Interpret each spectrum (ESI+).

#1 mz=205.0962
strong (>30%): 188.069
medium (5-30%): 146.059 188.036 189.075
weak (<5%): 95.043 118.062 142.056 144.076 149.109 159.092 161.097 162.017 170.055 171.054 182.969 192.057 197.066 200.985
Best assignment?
Likely Tryptophan, NC(Cc1c[nH]c2ccccc12)C(=O)O (C11H12N2O2, [M+H]+). A better scan would help confirm this. It comes off at 1.3 min.
Candidates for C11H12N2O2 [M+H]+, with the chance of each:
  Tryptophan, NC(Cc1c[nH]c2ccccc12)C(=O)O: 0.72
  none of these: 0.28
Fragment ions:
  146.059 C9H8NO+
  171.054 C10H7N2O+
  188.069 C11H10NO2+

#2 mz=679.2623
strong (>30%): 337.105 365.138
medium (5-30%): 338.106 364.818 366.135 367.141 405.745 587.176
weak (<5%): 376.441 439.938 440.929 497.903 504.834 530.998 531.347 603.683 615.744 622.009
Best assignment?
Ranked ion formulas (unconfirmed): C33H43O15+ (score 0.19, explains 49%). It comes off at 1.2 min.

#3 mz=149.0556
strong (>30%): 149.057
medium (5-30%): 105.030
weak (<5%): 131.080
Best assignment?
Best ion formula, uncertain: C7H10NaO2+. A better scan would help confirm this. It comes off at 1.2 min.
Fragment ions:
  105.030 C5H6NaO+
  149.057 precursor

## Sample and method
Organism: Homo sapiens
MS platform: maXis
This injection: clinical group: healthy; material: skin
Dataset: DrugMetabolism
Tags: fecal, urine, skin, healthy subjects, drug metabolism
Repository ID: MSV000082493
